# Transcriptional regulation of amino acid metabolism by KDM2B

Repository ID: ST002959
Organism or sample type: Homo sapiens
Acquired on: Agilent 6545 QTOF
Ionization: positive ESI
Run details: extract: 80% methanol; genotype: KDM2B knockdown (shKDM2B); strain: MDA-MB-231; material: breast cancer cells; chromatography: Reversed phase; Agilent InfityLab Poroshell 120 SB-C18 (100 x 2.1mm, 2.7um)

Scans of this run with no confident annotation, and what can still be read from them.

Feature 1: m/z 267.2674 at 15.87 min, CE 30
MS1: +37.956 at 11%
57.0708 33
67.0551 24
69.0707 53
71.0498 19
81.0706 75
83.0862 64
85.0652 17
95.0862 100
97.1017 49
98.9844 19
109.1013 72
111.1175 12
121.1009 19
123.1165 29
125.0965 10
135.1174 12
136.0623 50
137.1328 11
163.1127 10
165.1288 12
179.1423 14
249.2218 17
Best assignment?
A weak lead: FOH 18:2, C18H34O, [M+H]+.

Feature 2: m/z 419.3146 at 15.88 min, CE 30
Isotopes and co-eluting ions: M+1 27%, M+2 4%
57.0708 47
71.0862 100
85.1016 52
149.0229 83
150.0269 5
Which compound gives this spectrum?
Small ions: 85.1016 C6H13+, 71.0862 C5H11+. No confident formula. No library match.

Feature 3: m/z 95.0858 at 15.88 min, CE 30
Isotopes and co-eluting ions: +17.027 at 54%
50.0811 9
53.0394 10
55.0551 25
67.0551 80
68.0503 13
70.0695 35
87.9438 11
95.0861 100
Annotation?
Precursor loses C2H4 to 67.0551, C3H6 to 53.0394. Main product ions: 67.0551 C5H7+, 55.0551 C4H7+, 53.0394 C4H5+. Best ion formula, uncertain: C7H11+.

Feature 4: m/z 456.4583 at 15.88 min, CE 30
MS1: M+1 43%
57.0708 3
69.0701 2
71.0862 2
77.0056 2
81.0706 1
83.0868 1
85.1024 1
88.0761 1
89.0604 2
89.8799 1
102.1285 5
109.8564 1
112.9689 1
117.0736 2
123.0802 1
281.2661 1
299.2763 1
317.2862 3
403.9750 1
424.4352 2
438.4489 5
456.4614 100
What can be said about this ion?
Precursor loses CH4O to 424.4352. Small ions: 102.1285 C6H16N+, 71.0862 C5H11+, 69.0701 C5H9+. No confident formula. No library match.

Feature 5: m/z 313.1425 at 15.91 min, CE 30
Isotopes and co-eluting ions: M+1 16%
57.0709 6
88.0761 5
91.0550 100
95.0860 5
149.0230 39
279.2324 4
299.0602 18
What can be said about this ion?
Assigned ions: 149.0230 C8H5O3+, 95.0860 C7H11+, 91.0550 C7H7+, 57.0709 C4H9+. [M+H]+ of C19H20O4; probably Benzyl butyl phthalate, CCCCOC(=O)c1ccccc1C(=O)OCc1ccccc1 or a near isomer.
Candidates for C19H20O4 [M+H]+, with the chance of each: 90% Benzyl butyl phthalate, CCCCOC(=O)c1ccccc1C(=O)OCc1ccccc1; 10% not listed

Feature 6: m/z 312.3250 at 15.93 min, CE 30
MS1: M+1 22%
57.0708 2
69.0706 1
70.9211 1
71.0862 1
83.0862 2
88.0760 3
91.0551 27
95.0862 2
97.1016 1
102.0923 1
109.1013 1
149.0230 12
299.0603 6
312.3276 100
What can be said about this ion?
Best ion formula, uncertain: C20H42NO+.

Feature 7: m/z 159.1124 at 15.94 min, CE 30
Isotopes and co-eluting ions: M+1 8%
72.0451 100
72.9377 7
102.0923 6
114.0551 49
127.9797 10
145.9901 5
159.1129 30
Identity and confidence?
Precursor loses C2H7N to 114.0551. Peaks explained: 114.0551 C5H8NO2+, 102.0923 C5H12NO+, 72.0451 C3H6NO+. Tentatively N,N-dimethylmorpholine-4-carboxamide, CN(C)C(=O)N1CCOCC1 (C7H14N2O2, [M+H]+).
Candidates for C7H14N2O2 [M+H]+, with the chance of each: 55% N,N-dimethylmorpholine-4-carboxamide, CN(C)C(=O)N1CCOCC1; 45% not listed

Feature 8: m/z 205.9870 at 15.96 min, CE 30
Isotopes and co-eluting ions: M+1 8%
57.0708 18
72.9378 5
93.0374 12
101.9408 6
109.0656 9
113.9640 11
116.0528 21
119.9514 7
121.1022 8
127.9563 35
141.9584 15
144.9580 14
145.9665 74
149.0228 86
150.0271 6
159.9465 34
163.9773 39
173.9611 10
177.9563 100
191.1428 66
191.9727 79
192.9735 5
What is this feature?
Reads as inorganic or metal-containing ion.

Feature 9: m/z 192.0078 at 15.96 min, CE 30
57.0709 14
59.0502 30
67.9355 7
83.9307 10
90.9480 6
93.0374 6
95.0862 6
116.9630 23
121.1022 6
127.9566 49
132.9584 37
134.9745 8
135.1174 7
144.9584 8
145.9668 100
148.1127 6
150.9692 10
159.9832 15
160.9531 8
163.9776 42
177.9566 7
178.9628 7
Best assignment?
Reads as inorganic or metal-containing ion.

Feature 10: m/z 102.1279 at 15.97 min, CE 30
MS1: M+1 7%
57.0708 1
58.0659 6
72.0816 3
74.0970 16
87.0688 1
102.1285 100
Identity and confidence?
Precursor loses C2H4 to 74.0970. Likely Triethylamine, CCN(CC)CC (C6H15N, [M+H]+).
Candidates for C6H15N [M+H]+, with the chance of each: 78% Triethylamine, CCN(CC)CC; 22% not listed

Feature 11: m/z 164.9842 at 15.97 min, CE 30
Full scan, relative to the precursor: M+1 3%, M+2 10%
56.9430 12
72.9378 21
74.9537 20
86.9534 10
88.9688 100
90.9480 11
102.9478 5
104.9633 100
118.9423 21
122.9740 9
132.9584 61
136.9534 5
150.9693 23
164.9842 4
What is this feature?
Reads as inorganic or metal-containing ion.

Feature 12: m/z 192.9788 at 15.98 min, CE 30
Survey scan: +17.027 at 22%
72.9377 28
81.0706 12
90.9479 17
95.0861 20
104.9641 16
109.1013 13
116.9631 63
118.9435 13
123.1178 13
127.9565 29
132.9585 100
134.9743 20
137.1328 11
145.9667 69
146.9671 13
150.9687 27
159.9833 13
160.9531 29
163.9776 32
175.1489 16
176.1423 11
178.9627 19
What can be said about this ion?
Reads as inorganic or metal-containing ion.

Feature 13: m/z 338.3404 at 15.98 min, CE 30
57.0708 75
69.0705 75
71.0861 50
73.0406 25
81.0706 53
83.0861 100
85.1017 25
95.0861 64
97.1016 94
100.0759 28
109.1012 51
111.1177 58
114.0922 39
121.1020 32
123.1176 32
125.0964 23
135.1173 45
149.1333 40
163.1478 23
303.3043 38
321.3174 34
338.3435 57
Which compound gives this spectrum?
Precursor loses H2O + NH3 to 303.3043. Main product ions: 111.1177 C8H15+, 97.1016 C7H13+, 95.0861 C7H11+, 83.0861 C6H11+, 69.0705 C5H9+, 57.0708 C4H9+. Likely formula C22H43NO ([M+H]+, ion C22H44NO+).

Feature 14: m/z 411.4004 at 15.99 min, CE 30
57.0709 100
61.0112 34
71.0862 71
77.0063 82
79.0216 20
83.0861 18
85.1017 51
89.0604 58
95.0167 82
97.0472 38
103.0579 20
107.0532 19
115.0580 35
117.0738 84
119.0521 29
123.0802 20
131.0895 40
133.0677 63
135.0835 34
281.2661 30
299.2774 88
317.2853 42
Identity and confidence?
Small ions: 89.0604 C4H9O2+, 85.1017 C6H13+, 71.0862 C5H11+. Often a marker: 89.0604 (polyethylene glycol unit); isomers are possible. No confident formula. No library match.

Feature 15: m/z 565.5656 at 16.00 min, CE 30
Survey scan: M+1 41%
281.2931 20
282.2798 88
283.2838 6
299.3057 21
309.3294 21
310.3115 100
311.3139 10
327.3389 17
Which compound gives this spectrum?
[M+H]+ of C36H72N2O2; probably N-[2-(hexadecanoylamino)ethyl]octadecanamide, CCCCCCCCCCCCCCCCCC(=O)NCCNC(=O)CCCCCCCCCCCCCCC or a near isomer.
Candidates for C36H72N2O2 [M+H]+, with the chance of each: 73% N-[2-(hexadecanoylamino)ethyl]octadecanamide, CCCCCCCCCCCCCCCCCC(=O)NCCNC(=O)CCCCCCCCCCCCCCC; 27% not listed

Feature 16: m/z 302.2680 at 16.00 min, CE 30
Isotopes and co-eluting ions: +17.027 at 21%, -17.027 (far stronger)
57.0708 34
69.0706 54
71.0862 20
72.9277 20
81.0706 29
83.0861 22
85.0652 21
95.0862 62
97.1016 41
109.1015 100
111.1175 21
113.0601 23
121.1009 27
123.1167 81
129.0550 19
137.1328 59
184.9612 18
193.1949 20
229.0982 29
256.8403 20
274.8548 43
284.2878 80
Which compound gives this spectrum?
Likely formula C17H32O3 ([M+NH4]+, ion C17H36NO3+).

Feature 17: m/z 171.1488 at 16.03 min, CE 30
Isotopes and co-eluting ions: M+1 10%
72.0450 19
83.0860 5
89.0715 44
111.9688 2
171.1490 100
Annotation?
Tentatively 3-Cyclohexyl-1,1-dimethylurea, CN(C)C(=O)NC1CCCCC1 (C9H18N2O, [M+H]+).
Candidates for C9H18N2O [M+H]+, with the chance of each: 66% 3-Cyclohexyl-1,1-dimethylurea, CN(C)C(=O)NC1CCCCC1; 34% not listed

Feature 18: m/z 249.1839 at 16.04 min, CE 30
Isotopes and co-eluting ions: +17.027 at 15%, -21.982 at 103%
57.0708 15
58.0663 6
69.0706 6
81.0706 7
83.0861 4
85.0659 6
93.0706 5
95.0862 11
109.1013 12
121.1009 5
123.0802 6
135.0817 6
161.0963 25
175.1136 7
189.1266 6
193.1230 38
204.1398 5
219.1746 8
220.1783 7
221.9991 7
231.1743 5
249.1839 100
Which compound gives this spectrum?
Precursor loses H2O to 231.1743, CH2O to 219.1746, C4H8 to 193.1230. Small ions: 109.1013 C8H13+, 95.0862 C7H11+, 81.0706 C6H9+. No confident formula. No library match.

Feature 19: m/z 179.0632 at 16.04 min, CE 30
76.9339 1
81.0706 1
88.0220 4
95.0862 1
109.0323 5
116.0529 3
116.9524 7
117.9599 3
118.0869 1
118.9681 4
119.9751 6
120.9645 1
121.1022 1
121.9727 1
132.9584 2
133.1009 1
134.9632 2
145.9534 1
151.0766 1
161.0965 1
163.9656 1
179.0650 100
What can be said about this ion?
Small ions: 118.0869 C5H12NO2+. No confident formula. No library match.

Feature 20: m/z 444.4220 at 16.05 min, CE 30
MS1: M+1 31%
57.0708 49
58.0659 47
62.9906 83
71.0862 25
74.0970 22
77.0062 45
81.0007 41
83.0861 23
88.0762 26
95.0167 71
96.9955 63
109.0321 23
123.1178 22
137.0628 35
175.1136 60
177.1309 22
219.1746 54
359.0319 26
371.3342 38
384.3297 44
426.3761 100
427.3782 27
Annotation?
Small ions: 88.0762 C4H10NO+, 83.0861 C6H11+, 71.0862 C5H11+. No confident formula. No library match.

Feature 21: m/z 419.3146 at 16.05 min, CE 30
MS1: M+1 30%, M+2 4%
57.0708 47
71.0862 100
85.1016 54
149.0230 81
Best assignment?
Small ions: 85.1016 C6H13+, 71.0862 C5H11+. No confident formula. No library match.

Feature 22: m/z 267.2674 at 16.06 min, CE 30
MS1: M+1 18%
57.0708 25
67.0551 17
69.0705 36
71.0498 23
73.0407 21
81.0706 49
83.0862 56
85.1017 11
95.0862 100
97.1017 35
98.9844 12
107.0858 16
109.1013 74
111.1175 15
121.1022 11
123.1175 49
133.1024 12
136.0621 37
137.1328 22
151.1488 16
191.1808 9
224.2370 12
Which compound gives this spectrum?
A weak lead: FOH 18:2, C18H34O, [M+H]+.
